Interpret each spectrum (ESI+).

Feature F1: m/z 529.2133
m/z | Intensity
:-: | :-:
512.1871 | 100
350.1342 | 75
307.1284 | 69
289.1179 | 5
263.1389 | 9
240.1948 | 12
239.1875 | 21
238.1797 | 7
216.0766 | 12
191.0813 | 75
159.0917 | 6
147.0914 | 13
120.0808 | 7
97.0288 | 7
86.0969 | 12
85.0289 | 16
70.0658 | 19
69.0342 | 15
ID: C22H33N4O11+; most likely C22H29N3O11 as [M+NH4]+. No structure assigned. Collision energy 27.5.
Peaks: m/z 512.1871 C22H30N3O11+; m/z 350.1342 C16H20N3O6+; m/z 307.1284 C15H19N2O5+; m/z 289.1179 C15H17N2O4+; m/z 263.1389 C14H19N2O3+; m/z 239.1875 C12H23N4O+; m/z 238.1797 C14H24NO2+; m/z 216.0766 C11H10N3O2+; m/z 191.0813 C10H11N2O2+; m/z 159.0917 C10H11N2+; m/z 147.0914 C9H11N2+; m/z 120.0808 C8H10N+; m/z 97.0288 C5H5O2+; m/z 86.0969 C5H12N+; m/z 85.0289 C4H5O2+; m/z 70.0658 C4H8N+; m/z 69.0342 C4H5O+

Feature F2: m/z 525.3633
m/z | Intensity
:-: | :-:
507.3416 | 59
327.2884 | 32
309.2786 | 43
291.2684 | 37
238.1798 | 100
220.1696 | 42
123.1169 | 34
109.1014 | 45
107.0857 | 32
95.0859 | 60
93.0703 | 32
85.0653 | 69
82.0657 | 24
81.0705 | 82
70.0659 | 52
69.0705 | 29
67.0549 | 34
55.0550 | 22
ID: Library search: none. No formula scored well. Small ions: 123.1169 C9H15+, 109.1014 C8H13+, 107.0857 C8H11+, 95.0859 C7H11+, 93.0703 C7H9+, 85.0653 C5H9O+, 82.0657 C5H8N+, 81.0705 C6H9+, 70.0659 C4H8N+, 69.0705 C5H9+, 67.0549 C5H7+, 55.0550 C4H7+. Often a marker: 70.0659 (proline immonium); isomers are possible. Collision energy 27.5.

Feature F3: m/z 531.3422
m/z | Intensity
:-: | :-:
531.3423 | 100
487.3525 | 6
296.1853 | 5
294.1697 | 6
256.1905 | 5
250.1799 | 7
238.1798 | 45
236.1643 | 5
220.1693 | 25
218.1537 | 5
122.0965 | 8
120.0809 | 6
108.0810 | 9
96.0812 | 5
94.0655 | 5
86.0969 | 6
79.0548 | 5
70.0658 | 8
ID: Best ion formula, uncertain: C30H47N2O6+. Collision energy 27.5.
Peaks: m/z 531.3423 precursor; m/z 487.3525 C29H47N2O4+; m/z 296.1853 C16H26NO4+; m/z 294.1697 C16H24NO4+; m/z 256.1905 C14H26NO3+; m/z 250.1799 C15H24NO2+; m/z 238.1798 C14H24NO2+; m/z 236.1643 C14H22NO2+; m/z 220.1693 C14H22NO+; m/z 218.1537 C14H20NO+; m/z 122.0965 C8H12N+; m/z 120.0809 C8H10N+; m/z 108.0810 C7H10N+; m/z 96.0812 C6H10N+; m/z 94.0655 C6H8N+; m/z 86.0969 C5H12N+; m/z 79.0548 C6H7+; m/z 70.0658 C4H8N+

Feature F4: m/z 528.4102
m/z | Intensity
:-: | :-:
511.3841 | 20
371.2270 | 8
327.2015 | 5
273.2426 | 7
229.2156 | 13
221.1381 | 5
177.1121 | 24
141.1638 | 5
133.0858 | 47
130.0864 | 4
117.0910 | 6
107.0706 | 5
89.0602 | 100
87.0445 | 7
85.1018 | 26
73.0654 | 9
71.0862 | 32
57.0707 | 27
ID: Likely CCCCCCCCCCOCCOCCOCCOCCOCCOCCOCCOCCO or a close isomer (C26H54O9, [M+NH4]+). Likely class: Organooxygen compounds. Collision energy 27.5.
Peaks: m/z 511.3841 C26H55O9+; m/z 371.2270 C16H35O9+; m/z 327.2015 C14H31O8+; m/z 273.2426 C16H33O3+; m/z 229.2156 C14H29O2+; m/z 221.1381 C10H21O5+; m/z 177.1121 C8H17O4+; m/z 141.1638 C10H21+; m/z 133.0858 C6H13O3+; m/z 117.0910 C6H13O2+; m/z 107.0706 C4H11O3+; m/z 89.0602 C4H9O2+; m/z 87.0445 C4H7O2+; m/z 85.1018 C6H13+; m/z 73.0654 C4H9O+; m/z 71.0862 C5H11+; m/z 57.0707 C4H9+
Chance of each structure for C26H54O9 [M+NH4]+: CCCCCCCCCCOCCOCCOCCOCCOCCOCCOCCOCCO, p=0.71; none of these, p=0.29

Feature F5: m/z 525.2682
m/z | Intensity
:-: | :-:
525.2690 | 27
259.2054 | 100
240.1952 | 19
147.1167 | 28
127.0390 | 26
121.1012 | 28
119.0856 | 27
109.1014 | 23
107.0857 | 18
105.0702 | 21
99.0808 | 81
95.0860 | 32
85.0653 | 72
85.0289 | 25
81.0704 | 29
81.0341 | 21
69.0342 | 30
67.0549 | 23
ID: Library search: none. No formula scored well. Small ions: 147.1167 C11H15+, 121.1012 C9H13+, 119.0856 C9H11+, 109.1014 C8H13+, 107.0857 C8H11+, 105.0702 C8H9+, 99.0808 C6H11O+, 95.0860 C7H11+, 85.0653 C5H9O+, 85.0289 C4H5O2+, 81.0704 C6H9+, 81.0341 C5H5O+, 69.0342 C4H5O+, 67.0549 C5H7+. Collision energy 27.5.

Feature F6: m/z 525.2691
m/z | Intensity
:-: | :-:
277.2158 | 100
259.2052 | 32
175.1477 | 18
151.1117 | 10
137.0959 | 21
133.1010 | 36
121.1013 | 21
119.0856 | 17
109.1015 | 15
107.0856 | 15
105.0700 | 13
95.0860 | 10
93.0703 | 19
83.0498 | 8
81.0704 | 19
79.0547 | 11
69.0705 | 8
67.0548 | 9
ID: Best ion formula, uncertain: C27H41O10+. Collision energy 27.5.
Peaks: m/z 277.2158 C18H29O2+; m/z 259.2052 C18H27O+; m/z 175.1477 C13H19+; m/z 151.1117 C10H15O+; m/z 137.0959 C9H13O+; m/z 133.1010 C10H13+; m/z 121.1013 C9H13+; m/z 119.0856 C9H11+; m/z 109.1015 C8H13+; m/z 107.0856 C8H11+; m/z 105.0700 C8H9+; m/z 95.0860 C7H11+; m/z 93.0703 C7H9+; m/z 83.0498 C5H7O+; m/z 81.0704 C6H9+; m/z 79.0547 C6H7+; m/z 69.0705 C5H9+; m/z 67.0548 C5H7+

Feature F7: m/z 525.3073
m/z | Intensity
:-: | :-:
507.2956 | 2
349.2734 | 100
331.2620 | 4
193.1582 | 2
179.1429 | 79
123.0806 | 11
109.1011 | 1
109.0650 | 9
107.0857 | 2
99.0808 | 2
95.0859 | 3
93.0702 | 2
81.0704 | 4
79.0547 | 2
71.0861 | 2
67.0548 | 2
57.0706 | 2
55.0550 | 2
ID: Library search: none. Candidate ion formulas, none certain: C28H45O9+, score 0.58; C29H41N4O5+, score 0.23. Under C28H45O9+: assigned ions: 349.2734 C22H37O3+, 179.1429 C12H19O+, 123.0806 C8H11O+, 109.0650 C7H9O+. Collision energy 27.5.

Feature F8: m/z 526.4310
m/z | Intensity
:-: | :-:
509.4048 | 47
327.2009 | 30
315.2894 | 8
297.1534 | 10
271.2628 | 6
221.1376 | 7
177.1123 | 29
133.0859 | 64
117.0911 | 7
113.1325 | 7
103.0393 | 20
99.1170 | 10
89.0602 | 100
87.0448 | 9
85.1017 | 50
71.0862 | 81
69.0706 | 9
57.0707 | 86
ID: Tentatively CCCCCCCCCCCCCOCCOCCOCCOCCOCCOCCOCCO or a related isomer (C27H56O8, [M+NH4]+). Likely class: Organooxygen compounds. Collision energy 27.5.
Peaks: m/z 509.4048 C27H57O8+; m/z 327.2009 C14H31O8+; m/z 271.2628 C17H35O2+; m/z 117.0911 C6H13O2+; m/z 113.1325 C8H17+; m/z 103.0393 C4H7O3+; m/z 99.1170 C7H15+; m/z 87.0448 C4H7O2+; m/z 85.1017 C6H13+; m/z 71.0862 C5H11+; m/z 69.0706 C5H9+; m/z 57.0707 C4H9+
Chance of each structure for C27H56O8 [M+NH4]+: CCCCCCCCCCCCCOCCOCCOCCOCCOCCOCCOCCO, p=0.66; CC(C)CCCCCCCCCCOCCOCCOCCOCCOCCOCCOCCO, p=0.04; none of these, p=0.30

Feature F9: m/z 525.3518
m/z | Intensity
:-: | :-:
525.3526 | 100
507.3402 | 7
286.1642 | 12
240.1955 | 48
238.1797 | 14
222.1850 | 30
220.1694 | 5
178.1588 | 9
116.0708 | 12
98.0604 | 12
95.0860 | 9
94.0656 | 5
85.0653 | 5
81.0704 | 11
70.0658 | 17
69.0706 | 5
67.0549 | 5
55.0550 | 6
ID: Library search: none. Candidate ion formulas, none certain: C28H49N2O7+, score 0.64. The first would be C28H48N2O7 as [M+H]+. Under C28H49N2O7+: fragment formulas: 286.1642 C14H24NO5+, 240.1955 C14H26NO2+, 238.1797 C14H24NO2+, 222.1850 C14H24NO+, 220.1694 C14H22NO+, 178.1588 C12H20N+, 116.0708 C5H10NO2+, 98.0604 C5H8NO+, 95.0860 C7H11+, 94.0656 C6H8N+, 85.0653 C5H9O+, 81.0704 C6H9+, 70.0658 C4H8N+, 69.0706 C5H9+, 67.0549 C5H7+, 55.0550 C4H7+. Collision energy 27.5.

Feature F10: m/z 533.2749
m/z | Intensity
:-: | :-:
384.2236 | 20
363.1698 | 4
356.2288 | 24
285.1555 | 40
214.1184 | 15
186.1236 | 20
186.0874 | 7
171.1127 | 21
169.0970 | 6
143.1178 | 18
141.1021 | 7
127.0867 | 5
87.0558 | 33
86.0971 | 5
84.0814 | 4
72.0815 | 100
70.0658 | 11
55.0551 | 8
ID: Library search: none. No formula scored well. Small ions: 87.0558 C3H7N2O+, 86.0971 C5H12N+, 72.0815 C4H10N+, 70.0658 C4H8N+, 55.0551 C4H7+. Collision energy 27.5.

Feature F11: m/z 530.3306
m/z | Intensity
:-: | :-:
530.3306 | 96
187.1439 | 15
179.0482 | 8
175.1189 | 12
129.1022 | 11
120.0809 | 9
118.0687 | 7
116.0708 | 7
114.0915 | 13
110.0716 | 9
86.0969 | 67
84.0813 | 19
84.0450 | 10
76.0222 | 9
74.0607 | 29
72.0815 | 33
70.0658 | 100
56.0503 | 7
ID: Best ion formula, uncertain: C23H44N7O7+. Collision energy 27.5.
Peaks: m/z 530.3306 precursor; m/z 187.1439 C9H19N2O2+; m/z 175.1189 C6H15N4O2+; m/z 129.1022 C6H13N2O+; m/z 120.0809 C8H10N+; m/z 116.0708 C5H10NO2+; m/z 114.0915 C6H12NO+; m/z 110.0716 C5H8N3+; m/z 86.0969 C5H12N+; m/z 84.0813 C5H10N+; m/z 84.0450 C4H6NO+; m/z 74.0607 C3H8NO+; m/z 72.0815 C4H10N+; m/z 70.0658 C4H8N+; m/z 56.0503 C3H6N+

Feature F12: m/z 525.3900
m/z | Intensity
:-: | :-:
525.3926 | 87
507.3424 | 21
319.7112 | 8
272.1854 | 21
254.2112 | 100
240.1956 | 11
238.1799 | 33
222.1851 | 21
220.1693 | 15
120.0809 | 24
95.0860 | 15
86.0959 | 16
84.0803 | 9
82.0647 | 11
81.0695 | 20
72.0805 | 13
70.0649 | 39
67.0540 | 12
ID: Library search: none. Candidate ion formulas, none certain: C29H53N2O6+, score 0.46. Small ions: 120.0809 C8H10N+, 95.0860 C7H11+, 86.0959 C5H12N+, 84.0803 C5H10N+, 82.0647 C5H8N+, 81.0695 C6H9+, 72.0805 C4H10N+, 70.0649 C4H8N+, 67.0540 C5H7+. Often a marker: 120.0809 (phenylalanine immonium), 86.0959 (leucine or isoleucine immonium), 70.0649 (proline immonium); isomers are possible. Collision energy 27.5.

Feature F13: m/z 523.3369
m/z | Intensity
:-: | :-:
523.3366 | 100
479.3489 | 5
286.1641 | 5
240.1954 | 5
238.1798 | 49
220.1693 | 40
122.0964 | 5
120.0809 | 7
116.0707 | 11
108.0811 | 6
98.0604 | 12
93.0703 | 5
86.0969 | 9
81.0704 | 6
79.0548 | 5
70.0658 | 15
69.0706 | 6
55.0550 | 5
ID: Best ion formula, uncertain: C28H47N2O7+. Collision energy 27.5.
Peaks: m/z 523.3366 precursor; m/z 479.3489 C27H47N2O5+; m/z 286.1641 C14H24NO5+; m/z 240.1954 C14H26NO2+; m/z 238.1798 C14H24NO2+; m/z 220.1693 C14H22NO+; m/z 122.0964 C8H12N+; m/z 120.0809 C8H10N+; m/z 116.0707 C5H10NO2+; m/z 108.0811 C7H10N+; m/z 98.0604 C5H8NO+; m/z 93.0703 C7H9+; m/z 86.0969 C5H12N+; m/z 81.0704 C6H9+; m/z 79.0548 C6H7+; m/z 70.0658 C4H8N+; m/z 69.0706 C5H9+; m/z 55.0550 C4H7+

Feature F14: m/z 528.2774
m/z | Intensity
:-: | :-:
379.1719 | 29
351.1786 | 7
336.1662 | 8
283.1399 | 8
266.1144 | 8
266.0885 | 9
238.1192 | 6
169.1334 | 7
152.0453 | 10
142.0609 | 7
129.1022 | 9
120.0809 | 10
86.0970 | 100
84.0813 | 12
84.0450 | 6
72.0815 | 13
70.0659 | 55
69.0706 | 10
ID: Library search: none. No formula scored well. Small ions: 152.0453 C6H6N3O2+, 142.0609 C5H8N3O2+, 120.0809 C8H10N+, 86.0970 C5H12N+, 84.0813 C5H10N+, 84.0450 C4H6NO+, 72.0815 C4H10N+, 70.0659 C4H8N+, 69.0706 C5H9+. Often a marker: 86.0970 (leucine or isoleucine immonium), 70.0659 (proline immonium); isomers are possible. Collision energy 27.5.

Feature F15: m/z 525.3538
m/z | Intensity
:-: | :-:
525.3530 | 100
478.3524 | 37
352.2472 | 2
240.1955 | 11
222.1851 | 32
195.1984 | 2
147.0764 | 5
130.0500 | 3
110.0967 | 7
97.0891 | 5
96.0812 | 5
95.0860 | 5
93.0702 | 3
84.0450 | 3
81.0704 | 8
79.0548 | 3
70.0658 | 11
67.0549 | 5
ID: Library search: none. Candidate ion formulas, none certain: C28H49N2O7+, score 0.31. Small ions: 147.0764 C5H11N2O3+, 130.0500 C5H8NO3+, 110.0967 C7H12N+, 96.0812 C6H10N+, 95.0860 C7H11+, 93.0702 C7H9+, 84.0450 C4H6NO+, 81.0704 C6H9+, 79.0548 C6H7+, 70.0658 C4H8N+, 67.0549 C5H7+. Often a marker: 70.0658 (proline immonium); isomers are possible. Collision energy 27.5.

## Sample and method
Study organism: Carica papaya
Acquired on: Q Exactive
Study: Reference metabolome of Carica papaya, several tissues, redundant spectra removed
